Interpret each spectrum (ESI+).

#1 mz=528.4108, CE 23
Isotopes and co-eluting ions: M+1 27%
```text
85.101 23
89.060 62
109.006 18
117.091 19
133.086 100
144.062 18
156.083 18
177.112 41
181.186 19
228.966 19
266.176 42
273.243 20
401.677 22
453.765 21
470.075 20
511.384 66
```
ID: Tentative composition C26H58NO9+. Estimated probability 0.56. Retention 20.2 min.
Assigned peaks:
  511.384: C26H55O9+ loss of NH3
  273.243: C16H33O3+
  266.176: C15H24NO3+
  177.112: C8H17O4+
  133.086: C6H13O3+
  117.091: C6H13O2+
  89.060: C4H9O2+
  85.101: C6H13+

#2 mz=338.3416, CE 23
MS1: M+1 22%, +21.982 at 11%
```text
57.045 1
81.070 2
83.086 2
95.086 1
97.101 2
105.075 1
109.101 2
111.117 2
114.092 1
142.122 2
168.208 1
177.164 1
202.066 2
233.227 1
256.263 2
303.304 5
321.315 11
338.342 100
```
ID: A weak lead: FA 22:1 amide, C22H43NO, [M+H]+. Estimated probability 0.70. Retention 20.3 min.
Assigned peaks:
  338.342: precursor
  321.315: C22H41O+ loss of NH3
  303.304: C22H39+ loss of H2O + NH3
  256.263: C16H34NO+ loss of C6H10
  177.164: C13H21+ loss of C9H23NO
  142.122: C8H16NO+ loss of C14H28
  114.092: C6H12NO+
  111.117: C8H15+
  109.101: C8H13+
  97.101: C7H13+
  95.086: C7H11+
  83.086: C6H11+
  81.070: C6H9+

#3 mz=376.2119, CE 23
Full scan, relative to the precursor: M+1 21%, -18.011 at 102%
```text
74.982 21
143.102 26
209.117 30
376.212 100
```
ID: Tentative composition C21H30NO5+. This scan alone may not settle the call. Retention 20.3 min.

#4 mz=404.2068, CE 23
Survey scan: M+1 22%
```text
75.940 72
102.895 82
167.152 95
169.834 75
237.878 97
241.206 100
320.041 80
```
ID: Tentative composition C22H30NO6+. This scan alone may not settle the call. Some main peaks are unassigned, so the spectrum may be mixed. Retention 20.2 min.

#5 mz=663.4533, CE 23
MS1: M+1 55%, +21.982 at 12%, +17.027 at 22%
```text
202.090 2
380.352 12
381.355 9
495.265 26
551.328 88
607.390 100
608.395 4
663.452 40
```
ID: [M+H]+ of C42H63O4P, probably Tris(2,4-di-tert-butylphenyl)phosphate, CC(C)(C)c1ccc(OP(=O)(Oc2ccc(C(C)(C)C)cc2C(C)(C)C)Oc2ccc(C(C)(C)C)cc2C(C)(C)C)c(C(C)(C)C)c1. Class: Organic phosphoric acids and derivatives. Estimated probability 0.78. Retention 20.2 min.
Possible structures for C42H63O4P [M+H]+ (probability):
  Tris(2,4-di-tert-butylphenyl)phosphate, CC(C)(C)c1ccc(OP(=O)(Oc2ccc(C(C)(C)C)cc2C(C)(C)C)Oc2ccc(C(C)(C)C)cc2C(C)(C)C)c(C(C)(C)C)c1 0.78
  none of these 0.22
Assigned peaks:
  663.452: precursor
  607.390: C38H56O4P+ loss of C4H8
  551.328: C34H48O4P+ loss of C8H16
  495.265: C30H40O4P+ loss of C12H24

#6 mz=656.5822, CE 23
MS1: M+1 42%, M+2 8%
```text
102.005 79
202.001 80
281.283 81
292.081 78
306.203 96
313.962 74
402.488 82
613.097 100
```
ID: Tentative composition C39H78NO6+. This scan alone may not settle the call. Retention 20.3 min.

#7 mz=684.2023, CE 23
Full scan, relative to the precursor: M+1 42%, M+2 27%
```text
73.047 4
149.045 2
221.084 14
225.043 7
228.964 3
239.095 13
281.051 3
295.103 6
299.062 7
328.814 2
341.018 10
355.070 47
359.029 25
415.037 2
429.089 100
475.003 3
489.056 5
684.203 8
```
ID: Reads as siloxane background ion. Estimated probability 0.95. Retention 20.2 min.

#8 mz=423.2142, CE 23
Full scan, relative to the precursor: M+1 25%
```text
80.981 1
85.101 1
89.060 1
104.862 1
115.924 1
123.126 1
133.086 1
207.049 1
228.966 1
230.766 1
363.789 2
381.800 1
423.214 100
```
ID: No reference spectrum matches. No formula scored well. Retention 20.3 min.

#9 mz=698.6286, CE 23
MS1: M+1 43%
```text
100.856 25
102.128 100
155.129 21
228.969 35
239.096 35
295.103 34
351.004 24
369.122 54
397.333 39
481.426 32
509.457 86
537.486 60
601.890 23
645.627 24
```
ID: Ion formula C42H84NO6+; adduct and structure open. Retention 20.3 min.

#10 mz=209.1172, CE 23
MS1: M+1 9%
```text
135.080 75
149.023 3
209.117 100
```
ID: Ion C12H17O3+, likely [M+H]+ of C12H16O3; structure open. Estimated probability 0.84. Retention 20.2 min.
Assigned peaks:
  209.117: precursor
  135.080: C9H11O+ loss of C3H6O2

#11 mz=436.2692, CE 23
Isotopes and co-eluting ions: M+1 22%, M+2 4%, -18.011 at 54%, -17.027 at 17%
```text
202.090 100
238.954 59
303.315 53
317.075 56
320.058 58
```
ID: Tentative composition C24H38NO6+. This scan alone may not settle the call. Some main peaks are unassigned, so the spectrum may be mixed. Retention 20.2 min.

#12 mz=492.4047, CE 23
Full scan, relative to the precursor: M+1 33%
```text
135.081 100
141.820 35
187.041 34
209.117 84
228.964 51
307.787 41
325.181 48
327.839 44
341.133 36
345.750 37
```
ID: Tentative composition C30H54NO4+. This scan alone may not settle the call. Retention 20.3 min.

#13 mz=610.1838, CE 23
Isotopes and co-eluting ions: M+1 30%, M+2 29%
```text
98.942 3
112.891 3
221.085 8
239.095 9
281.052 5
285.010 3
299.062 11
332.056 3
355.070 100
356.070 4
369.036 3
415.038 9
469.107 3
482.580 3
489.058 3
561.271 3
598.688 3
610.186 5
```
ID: Reads as siloxane background ion. Estimated probability 0.95. Retention 20.3 min.

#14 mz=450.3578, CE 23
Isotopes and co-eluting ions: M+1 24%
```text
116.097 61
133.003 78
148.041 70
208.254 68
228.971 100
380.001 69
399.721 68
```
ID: Tentative composition C27H48NO4+. This scan alone may not settle the call. Some main peaks are unassigned, so the spectrum may be mixed. Retention 20.2 min.

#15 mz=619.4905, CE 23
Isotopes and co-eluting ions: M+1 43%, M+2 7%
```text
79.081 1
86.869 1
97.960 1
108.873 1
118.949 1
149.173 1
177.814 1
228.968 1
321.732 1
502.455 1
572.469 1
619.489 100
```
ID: Ion formula C36H68NaO6+; adduct and structure open. This ion alone may not settle the call. Retention 20.3 min.

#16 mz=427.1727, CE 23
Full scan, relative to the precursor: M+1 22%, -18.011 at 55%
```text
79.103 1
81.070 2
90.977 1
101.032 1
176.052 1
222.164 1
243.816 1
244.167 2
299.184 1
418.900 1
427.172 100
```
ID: Tentative composition C22H28NaO7+. This ion alone may not settle the call. Retention 20.2 min.

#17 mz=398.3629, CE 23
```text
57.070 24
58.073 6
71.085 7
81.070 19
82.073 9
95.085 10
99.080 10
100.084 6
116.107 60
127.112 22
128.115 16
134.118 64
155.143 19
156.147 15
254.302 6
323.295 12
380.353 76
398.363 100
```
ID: A weak lead: FA 18:1 amide of diisopropanolamine, C24H47NO3, [M+H]+. Estimated probability 0.57. The spectrum may be mixed. Retention 20.2 min.
Assigned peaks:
  398.363: precursor
  380.353: C24H46NO2+ loss of H2O
  323.295: C21H39O2+ loss of C3H9NO
  155.143: C10H19O+
  134.118: C6H16NO2+
  127.112: C8H15O+
  116.107: C6H14NO+
  99.080: C6H11O+
  95.085: C7H11+
  81.070: C6H9+
  71.085: C5H11+
  57.070: C4H9+

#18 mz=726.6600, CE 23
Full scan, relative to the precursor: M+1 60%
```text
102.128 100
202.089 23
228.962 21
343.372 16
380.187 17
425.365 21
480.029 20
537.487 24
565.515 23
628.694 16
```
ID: Tentative composition C44H88NO6+. This scan alone may not settle the call. Retention 20.3 min.

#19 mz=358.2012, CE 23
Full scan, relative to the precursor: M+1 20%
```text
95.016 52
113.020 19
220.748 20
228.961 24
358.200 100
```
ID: Ion formula C21H28NO4+; adduct and structure open. This scan alone may not settle the call. Retention 20.2 min.

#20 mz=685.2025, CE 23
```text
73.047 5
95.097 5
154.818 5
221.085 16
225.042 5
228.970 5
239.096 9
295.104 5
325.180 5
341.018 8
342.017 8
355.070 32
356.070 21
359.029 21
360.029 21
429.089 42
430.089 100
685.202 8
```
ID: Reads as siloxane background ion. Estimated probability 0.95. The spectrum may be mixed. Retention 20.2 min.

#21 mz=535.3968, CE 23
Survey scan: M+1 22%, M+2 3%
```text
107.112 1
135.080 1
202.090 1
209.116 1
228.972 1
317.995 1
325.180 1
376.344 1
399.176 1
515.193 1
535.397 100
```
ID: Tentative composition C30H56NaO6+. This ion alone may not settle the call. Retention 20.2 min.

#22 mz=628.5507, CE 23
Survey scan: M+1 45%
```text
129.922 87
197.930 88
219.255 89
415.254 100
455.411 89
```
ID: Tentative composition C37H74NO6+. This scan alone may not settle the call. Some main peaks are unassigned, so the spectrum may be mixed. Retention 20.3 min.

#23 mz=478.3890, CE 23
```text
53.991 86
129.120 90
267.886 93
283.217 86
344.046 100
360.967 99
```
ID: Tentative composition C29H52NO4+. This scan alone may not settle the call. Some main peaks are unassigned, so the spectrum may be mixed. The spectrum may be mixed. Retention 20.3 min.

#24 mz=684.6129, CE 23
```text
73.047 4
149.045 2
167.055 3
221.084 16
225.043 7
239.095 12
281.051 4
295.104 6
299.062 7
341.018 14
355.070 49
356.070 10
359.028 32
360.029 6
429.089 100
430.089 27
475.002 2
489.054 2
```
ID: Reads as siloxane background ion. Estimated probability 0.95. The spectrum may be mixed. Retention 20.2 min.

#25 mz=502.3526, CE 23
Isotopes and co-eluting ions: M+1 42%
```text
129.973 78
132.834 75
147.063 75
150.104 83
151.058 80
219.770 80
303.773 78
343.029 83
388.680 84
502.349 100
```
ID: Reads as siloxane background ion. This scan alone may not settle the call. Estimated probability 0.93. Retention 20.3 min.

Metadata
Source: Homo sapiens
Instrument: Thermo Orbitrap Exploris 240
Sample: strain: HFF-hTERT fibroblasts; time: 72 hours post infection; material: cultured fibroblast cells; treatment: HCMV infection (TB40/E-GFP); sample source: Primary human fibroblast cells (HFF)
Study: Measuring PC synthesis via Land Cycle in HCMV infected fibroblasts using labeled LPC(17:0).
